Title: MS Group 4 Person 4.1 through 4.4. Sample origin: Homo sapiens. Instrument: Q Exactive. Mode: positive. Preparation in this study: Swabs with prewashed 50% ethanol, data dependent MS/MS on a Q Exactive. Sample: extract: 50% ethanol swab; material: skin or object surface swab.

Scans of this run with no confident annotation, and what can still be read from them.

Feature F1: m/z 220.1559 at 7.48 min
95.0610(18) <C5H7N2+>
97.0764(25) <C5H9N2+>
109.0764(27) <C6H9N2+>
110.0717(47) <C5H8N3+>
111.0919(45) <C6H11N2+>
112.0872(100) <C5H10N3+>
134.0730(19)
136.0868(33) <C7H10N3+ loss of C4H8N2>
137.0839(55)
138.1026(43) <C7H12N3+ loss of C4H6N2>
151.0977(23) <C7H11N4+ loss of C4H7N>
161.0841(19)
162.1047(21)
163.0976(24) <C8H11N4+ loss of C3H7N>
176.0933(23) <C8H10N5+ loss of C3H8>
177.1133(28)
178.1112(33)
179.0927(60)
179.1316(29)
203.1317(18)
204.1275(22)
220.1588(47) <C11H18N5+ (precursor)>
Annotation?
Ion formula probably C11H18N5+. Confidence 0.52.

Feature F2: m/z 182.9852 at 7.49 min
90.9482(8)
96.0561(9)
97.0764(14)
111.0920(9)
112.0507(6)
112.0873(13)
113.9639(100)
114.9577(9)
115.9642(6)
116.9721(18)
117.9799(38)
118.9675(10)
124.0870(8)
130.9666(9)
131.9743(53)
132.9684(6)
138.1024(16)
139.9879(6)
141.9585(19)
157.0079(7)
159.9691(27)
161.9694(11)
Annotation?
Reads as inorganic or metal-containing ion. Confidence 0.80.

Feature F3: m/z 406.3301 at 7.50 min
97.0771(4)
196.0736(4)
201.2070(4)
261.0484(4)
360.3228(73) <C22H43NNaO+ loss of CH2O2>
361.3334(17)
362.3331(5)
406.3284(100) <C23H45NNaO3+ (precursor)>
What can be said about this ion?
Ion formula probably C23H45NNaO3+. A better scan would help confirm this. Confidence 0.55.

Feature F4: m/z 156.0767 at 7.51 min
85.0765(5) <C4H9N2+ loss of C2HNO2>
86.0606(2)
87.0558(9) <C3H7N2O+ loss of C3H3NO>
87.0922(5)
97.0764(14) <C5H9N2+ loss of CHNO2>
98.0607(2)
98.0728(3)
98.0969(11)
109.0762(3)
110.0716(100) <C5H8N3+ loss of CH2O2>
111.0761(6)
111.0919(11)
112.0884(8)
113.0713(3)
113.1076(5)
114.0664(4) <C4H8N3O+ loss of C2H2O>
114.1028(13)
138.1024(9)
139.0866(3)
139.1246(6)
140.1199(6)
156.0805(4)
Best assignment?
[M+H]+ of C6H9N3O2; best candidate, uncertain: histidine, NC(Cc1c[nH]cn1)C(=O)O. Confidence 0.54.
Ranked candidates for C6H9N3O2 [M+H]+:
- 0.54 histidine, NC(Cc1c[nH]cn1)C(=O)O
- 0.46 something else

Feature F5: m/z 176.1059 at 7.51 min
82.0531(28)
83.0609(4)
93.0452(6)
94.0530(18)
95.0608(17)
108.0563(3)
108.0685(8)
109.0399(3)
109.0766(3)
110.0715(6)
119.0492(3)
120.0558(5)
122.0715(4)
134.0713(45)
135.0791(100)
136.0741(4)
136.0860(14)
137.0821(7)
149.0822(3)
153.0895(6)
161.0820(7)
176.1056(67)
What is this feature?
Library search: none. Formula: undetermined. Low-mass fragments fit 134.0713 C7H8N3+, 110.0715 C5H8N3+.

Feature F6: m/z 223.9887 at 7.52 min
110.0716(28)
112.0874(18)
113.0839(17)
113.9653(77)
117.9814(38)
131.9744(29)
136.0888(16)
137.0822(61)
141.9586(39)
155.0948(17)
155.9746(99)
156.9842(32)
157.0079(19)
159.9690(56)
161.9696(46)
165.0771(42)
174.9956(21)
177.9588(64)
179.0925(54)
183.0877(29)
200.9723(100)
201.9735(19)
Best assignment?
Reads as inorganic or metal-containing ion. A better scan would help confirm this. Confidence 0.77.

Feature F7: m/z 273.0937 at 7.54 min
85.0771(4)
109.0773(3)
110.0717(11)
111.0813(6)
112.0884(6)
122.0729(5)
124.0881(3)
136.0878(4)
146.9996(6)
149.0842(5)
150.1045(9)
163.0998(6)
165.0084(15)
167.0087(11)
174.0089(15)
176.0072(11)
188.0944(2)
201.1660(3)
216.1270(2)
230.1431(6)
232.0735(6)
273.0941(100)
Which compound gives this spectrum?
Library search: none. Formula: undetermined. Low-mass fragments fit 111.0813 C7H11O+.

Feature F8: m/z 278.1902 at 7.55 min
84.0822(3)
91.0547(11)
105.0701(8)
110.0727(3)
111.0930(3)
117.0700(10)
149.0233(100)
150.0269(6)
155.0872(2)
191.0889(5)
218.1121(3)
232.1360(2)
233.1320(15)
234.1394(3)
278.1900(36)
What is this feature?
Composition C20H24N+; not identified further. Much of the strong signal is not assigned to this ion.

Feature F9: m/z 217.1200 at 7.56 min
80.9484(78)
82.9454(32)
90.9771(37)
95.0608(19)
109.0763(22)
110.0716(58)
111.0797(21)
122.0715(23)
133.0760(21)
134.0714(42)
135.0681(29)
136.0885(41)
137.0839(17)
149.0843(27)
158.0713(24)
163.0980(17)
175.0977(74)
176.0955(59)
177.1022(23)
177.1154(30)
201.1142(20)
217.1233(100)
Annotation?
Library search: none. Formula: undetermined. Low-mass fragments fit 158.0713 C9H8N3+, 134.0714 C7H8N3+, 122.0715 C6H8N3+, 110.0716 C5H8N3+, 109.0763 C6H9N2+, 95.0608 C5H7N2+.

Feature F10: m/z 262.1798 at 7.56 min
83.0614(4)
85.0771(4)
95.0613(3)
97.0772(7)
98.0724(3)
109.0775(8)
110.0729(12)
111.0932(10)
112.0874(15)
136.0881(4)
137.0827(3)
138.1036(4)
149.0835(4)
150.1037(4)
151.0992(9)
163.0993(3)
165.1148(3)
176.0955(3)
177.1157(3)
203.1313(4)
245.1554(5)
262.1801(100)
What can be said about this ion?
Ion formula probably C16H24NO2+.

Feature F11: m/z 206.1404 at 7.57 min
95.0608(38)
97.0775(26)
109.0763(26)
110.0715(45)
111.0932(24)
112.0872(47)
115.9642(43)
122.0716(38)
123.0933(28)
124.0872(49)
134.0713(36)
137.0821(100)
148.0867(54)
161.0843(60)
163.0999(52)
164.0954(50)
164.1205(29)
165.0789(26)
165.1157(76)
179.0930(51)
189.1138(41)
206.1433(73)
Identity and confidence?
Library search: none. Formula: undetermined. Precursor loses NH3 to 189.1138. Low-mass fragments fit 148.0867 C8H10N3+, 134.0713 C7H8N3+, 124.0872 C6H10N3+, 122.0716 C6H8N3+, 112.0872 C5H10N3+, 110.0715 C5H8N3+, 109.0763 C6H9N2+, 95.0608 C5H7N2+.

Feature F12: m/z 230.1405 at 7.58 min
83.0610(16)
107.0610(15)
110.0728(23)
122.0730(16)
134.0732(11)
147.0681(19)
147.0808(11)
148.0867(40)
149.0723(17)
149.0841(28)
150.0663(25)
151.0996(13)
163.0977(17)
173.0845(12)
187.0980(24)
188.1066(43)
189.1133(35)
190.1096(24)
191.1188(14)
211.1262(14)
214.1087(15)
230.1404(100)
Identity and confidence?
Ion formula probably C12H16N5+. Another ion of the same compound would help confirm this.

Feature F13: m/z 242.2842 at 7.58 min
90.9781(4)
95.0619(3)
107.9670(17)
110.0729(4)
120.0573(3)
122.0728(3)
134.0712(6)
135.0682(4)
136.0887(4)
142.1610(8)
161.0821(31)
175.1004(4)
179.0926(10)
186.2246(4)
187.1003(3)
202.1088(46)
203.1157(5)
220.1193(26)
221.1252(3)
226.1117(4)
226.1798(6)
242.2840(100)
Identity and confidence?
Ion formula probably C16H36N+. Much of the strong signal is not assigned to this ion.

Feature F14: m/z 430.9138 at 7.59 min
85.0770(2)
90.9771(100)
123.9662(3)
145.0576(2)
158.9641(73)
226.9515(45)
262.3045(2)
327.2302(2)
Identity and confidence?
Probably not a sample metabolite as such: salt cluster ion, C6H6O12Na7+. Confidence 0.84.

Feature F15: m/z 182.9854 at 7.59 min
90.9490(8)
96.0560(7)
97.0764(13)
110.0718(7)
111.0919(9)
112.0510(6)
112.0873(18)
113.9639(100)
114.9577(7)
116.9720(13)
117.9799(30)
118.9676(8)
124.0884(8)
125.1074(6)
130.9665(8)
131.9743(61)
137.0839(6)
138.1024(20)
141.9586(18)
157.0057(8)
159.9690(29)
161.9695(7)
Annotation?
Reads as inorganic or metal-containing ion. Confidence 0.80.

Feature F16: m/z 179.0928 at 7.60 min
95.0608(25) <C5H7N2+ loss of C3H4N2O>
96.0560(9) <C4H6N3+ loss of C4H5NO>
97.0764(16) <C5H9N2+ loss of C3H2N2O>
109.0763(7) <C6H9N2+ loss of C2H2N2O>
110.0716(24) <C5H8N3+ loss of C3H3NO>
111.0918(12) <C6H11N2+ loss of C2N2O>
112.0873(20) <C5H10N3+ loss of C3HNO>
116.9720(11)
119.0493(8)
120.0559(8) <C6H6N3+ loss of C2H5NO>
121.0760(9) <C7H9N2+ loss of CH2N2O>
122.0714(12) <C6H8N3+ loss of C2H3NO>
136.0869(29) <C7H10N3+ loss of HNCO>
137.0821(100) <C6H9N4+ loss of C2H2O>
137.1062(9)
138.0862(8)
138.1023(28)
139.0613(11) <C5H7N4O+ loss of C3H4>
139.0976(15)
162.1024(12)
163.0971(7)
179.0927(24) <C8H11N4O+ (precursor)>
What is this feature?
Ion C8H11N4O+, likely [M+H]+ of C8H10N4O; structure open. Confidence 0.83.

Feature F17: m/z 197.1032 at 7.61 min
83.0618(14)
85.0765(34) <C4H9N2+>
91.0548(14)
97.0764(18) <C5H9N2+>
100.0761(15) <C5H10NO+ loss of C3H3N3O>
109.0762(16) <C6H9N2+ loss of C2H4N2O2>
110.0716(100) <C5H8N3+ loss of C3H5NO2>
111.0919(36) <C6H11N2+ loss of C2H2N2O2>
112.0872(69) <C5H10N3+ loss of C3H3NO2>
113.0830(19) <C4H9N4+ loss of C4H4O2>
114.1030(15) <C5H12N3+ loss of C3HNO2>
124.0884(12)
137.0838(28)
138.1042(36)
151.0998(92)
153.1155(16)
155.0928(22) <C6H11N4O+ loss of C2H2O>
158.0586(17)
179.0925(43) <C8H11N4O+ loss of H2O>
179.1291(17)
181.1444(14)
197.1067(19)
Best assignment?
Ion C8H13N4O2+, likely [M+H]+ of C8H12N4O2; structure open. Confidence 0.83.
Ranked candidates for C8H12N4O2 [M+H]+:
- 0.09 2-acetamido-3-(1H-imidazol-5-yl)propanamide, CC(=O)NC(Cc1cnc[nH]1)C(N)=O
- 0.06 N-acetyl-2-amino-3-(1H-imidazol-5-yl)propanamide, CC(=O)NC(=O)C(N)Cc1cnc[nH]1
- 0.03 CC(=N)NC(Cc1cnc[nH]1)C(=O)O (in silico)
- 0.82 something else

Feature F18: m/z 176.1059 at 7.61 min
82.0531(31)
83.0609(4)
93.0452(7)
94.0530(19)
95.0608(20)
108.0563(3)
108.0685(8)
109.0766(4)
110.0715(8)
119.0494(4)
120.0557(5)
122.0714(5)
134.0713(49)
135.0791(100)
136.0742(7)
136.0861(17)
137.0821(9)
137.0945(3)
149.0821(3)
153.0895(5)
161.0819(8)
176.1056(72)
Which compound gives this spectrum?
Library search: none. Formula: undetermined. Low-mass fragments fit 134.0713 C7H8N3+, 120.0557 C6H6N3+, 110.0715 C5H8N3+.

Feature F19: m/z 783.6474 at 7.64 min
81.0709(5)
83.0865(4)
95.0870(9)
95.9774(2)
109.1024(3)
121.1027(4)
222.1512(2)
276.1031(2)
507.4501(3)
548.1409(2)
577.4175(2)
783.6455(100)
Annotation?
Ion formula probably C48H88NaO6+.

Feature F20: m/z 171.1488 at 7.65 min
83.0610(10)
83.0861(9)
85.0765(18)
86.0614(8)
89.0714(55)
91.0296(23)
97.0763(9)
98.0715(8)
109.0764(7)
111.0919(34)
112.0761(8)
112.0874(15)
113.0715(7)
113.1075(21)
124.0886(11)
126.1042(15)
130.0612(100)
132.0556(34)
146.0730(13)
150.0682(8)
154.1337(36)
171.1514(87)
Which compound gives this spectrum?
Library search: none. Formula: undetermined. Low-mass fragments fit 113.1075 C6H13N2+, 113.0715 C5H9N2O+, 112.0761 C6H10NO+, 111.0919 C6H11N2+, 98.0715 C4H8N3+, 97.0763 C5H9N2+, 89.0714 C3H9N2O+, 85.0765 C4H9N2+, 83.0861 C6H11+, 83.0610 C4H7N2+.

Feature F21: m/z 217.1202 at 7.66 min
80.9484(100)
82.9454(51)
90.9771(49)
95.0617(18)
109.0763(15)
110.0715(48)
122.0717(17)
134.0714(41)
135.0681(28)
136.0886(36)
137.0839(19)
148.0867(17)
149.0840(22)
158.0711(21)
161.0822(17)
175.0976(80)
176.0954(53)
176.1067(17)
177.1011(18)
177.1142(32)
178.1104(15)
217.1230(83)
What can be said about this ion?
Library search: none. Formula: undetermined. Low-mass fragments fit 158.0711 C9H8N3+, 148.0867 C8H10N3+, 134.0714 C7H8N3+, 110.0715 C5H8N3+, 109.0763 C6H9N2+.

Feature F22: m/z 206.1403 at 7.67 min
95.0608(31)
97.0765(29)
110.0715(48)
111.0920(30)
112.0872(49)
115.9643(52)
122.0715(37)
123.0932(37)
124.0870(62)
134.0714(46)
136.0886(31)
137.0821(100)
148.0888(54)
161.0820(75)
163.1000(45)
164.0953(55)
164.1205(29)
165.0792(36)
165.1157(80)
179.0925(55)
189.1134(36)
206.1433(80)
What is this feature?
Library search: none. Formula: undetermined. Precursor loses NH3 to 189.1134, C2H7N to 161.0820. Low-mass fragments fit 134.0714 C7H8N3+, 124.0870 C6H10N3+, 122.0715 C6H8N3+, 112.0872 C5H10N3+, 111.0920 C6H11N2+, 110.0715 C5H8N3+, 97.0765 C5H9N2+, 95.0608 C5H7N2+.
